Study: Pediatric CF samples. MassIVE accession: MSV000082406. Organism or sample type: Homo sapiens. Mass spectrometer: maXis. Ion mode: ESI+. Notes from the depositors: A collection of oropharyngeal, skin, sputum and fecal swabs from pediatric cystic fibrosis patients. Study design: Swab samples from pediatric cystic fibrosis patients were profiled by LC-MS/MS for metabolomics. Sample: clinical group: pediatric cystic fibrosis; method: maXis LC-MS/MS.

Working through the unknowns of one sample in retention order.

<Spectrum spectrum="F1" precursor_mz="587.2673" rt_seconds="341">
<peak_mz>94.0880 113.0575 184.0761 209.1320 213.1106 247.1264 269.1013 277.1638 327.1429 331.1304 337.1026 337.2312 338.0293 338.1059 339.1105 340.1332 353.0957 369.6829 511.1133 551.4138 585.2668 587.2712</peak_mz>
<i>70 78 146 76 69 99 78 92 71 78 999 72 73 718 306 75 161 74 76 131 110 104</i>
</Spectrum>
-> Formula: undetermined. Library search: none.

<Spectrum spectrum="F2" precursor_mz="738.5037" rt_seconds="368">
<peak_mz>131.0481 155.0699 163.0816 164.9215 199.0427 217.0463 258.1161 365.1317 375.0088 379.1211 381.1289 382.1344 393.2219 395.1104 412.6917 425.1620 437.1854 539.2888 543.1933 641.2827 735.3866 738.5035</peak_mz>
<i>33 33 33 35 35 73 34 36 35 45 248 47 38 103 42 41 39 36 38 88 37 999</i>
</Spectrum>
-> Fragments with one fitting formula: 155.0699 C8H11O3+. Formula: undetermined. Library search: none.

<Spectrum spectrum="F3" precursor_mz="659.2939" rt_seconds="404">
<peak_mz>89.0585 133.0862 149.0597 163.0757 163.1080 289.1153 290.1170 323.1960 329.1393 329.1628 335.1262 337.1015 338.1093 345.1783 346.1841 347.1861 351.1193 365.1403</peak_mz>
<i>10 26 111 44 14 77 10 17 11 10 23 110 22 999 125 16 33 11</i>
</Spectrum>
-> Formula candidates: C37H43N2O9+ 0.08. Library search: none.

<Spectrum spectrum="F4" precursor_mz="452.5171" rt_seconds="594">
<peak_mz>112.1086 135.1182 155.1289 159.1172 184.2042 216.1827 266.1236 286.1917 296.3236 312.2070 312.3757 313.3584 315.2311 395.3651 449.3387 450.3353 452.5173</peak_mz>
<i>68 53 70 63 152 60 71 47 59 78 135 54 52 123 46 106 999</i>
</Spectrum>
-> Tentative composition C31H66N+. A better scan would help confirm this.

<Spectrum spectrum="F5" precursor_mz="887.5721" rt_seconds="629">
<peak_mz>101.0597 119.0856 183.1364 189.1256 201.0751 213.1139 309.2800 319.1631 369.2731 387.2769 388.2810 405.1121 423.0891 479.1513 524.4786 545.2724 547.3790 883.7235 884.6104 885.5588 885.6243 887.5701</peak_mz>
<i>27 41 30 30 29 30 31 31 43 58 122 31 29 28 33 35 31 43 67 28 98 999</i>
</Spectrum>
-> Fragments with one fitting formula: 119.0856 C9H11+, 101.0597 C5H9O2+. Formula: undetermined. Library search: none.

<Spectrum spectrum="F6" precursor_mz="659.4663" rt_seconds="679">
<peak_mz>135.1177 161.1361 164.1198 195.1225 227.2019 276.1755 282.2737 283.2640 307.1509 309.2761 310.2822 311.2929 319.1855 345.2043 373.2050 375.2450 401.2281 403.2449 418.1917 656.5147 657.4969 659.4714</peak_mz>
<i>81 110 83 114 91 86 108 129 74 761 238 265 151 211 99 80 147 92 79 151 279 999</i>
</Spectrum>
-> Formula: undetermined. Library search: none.

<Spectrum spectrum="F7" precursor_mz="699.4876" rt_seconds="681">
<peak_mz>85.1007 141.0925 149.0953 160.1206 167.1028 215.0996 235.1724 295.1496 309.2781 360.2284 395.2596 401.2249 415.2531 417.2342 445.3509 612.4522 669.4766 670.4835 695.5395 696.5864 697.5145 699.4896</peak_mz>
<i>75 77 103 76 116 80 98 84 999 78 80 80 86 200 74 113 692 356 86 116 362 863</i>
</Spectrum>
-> Mass differences fit CH2O to 669.4766. Fragments with one fitting formula: 85.1007 C6H13+. Formula: undetermined. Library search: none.

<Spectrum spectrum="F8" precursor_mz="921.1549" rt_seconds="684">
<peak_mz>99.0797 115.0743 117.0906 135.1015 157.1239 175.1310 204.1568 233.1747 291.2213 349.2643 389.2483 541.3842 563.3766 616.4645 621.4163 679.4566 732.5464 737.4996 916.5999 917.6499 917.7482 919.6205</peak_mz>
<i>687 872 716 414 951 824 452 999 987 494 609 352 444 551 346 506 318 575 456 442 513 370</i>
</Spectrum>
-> Fragments with one fitting formula: 135.1015 C6H15O3+, 117.0906 C6H13O2+. Formula: undetermined. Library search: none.

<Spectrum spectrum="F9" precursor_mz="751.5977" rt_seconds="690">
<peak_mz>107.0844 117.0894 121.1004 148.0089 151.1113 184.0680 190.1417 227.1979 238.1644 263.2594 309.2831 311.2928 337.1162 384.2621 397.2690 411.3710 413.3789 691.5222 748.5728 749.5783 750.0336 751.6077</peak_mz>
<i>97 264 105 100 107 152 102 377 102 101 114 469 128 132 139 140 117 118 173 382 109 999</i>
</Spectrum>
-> Fragments with one fitting formula: 151.1113 C10H15O+, 121.1004 C9H13+, 107.0844 C8H11+. Formula: undetermined. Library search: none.

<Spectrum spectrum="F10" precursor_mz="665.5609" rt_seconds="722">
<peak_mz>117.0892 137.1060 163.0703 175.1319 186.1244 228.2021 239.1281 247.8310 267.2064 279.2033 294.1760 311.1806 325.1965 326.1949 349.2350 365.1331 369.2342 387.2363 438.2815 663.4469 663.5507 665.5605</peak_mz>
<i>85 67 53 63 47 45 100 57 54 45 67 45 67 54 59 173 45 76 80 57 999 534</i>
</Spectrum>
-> Tentative composition C41H75O6+. The selected precursor is its M+2 isotope peak.

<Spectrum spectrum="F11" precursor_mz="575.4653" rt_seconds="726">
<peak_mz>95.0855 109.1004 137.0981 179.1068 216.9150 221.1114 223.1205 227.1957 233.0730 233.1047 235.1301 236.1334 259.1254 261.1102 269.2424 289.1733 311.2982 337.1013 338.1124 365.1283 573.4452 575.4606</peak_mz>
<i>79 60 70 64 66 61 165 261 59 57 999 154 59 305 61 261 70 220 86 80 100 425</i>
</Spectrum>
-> Fragments with one fitting formula: 109.1004 C8H13+, 95.0855 C7H11+. Formula: undetermined. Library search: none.

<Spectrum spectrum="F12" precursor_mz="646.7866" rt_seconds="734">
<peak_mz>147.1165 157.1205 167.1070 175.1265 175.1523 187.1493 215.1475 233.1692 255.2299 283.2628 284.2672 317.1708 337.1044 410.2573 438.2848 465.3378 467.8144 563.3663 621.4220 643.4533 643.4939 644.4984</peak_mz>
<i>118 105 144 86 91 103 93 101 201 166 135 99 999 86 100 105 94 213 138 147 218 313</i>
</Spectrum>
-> Fragments with one fitting formula: 167.1070 C10H15O2+, 147.1165 C11H15+. Formula: undetermined. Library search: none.
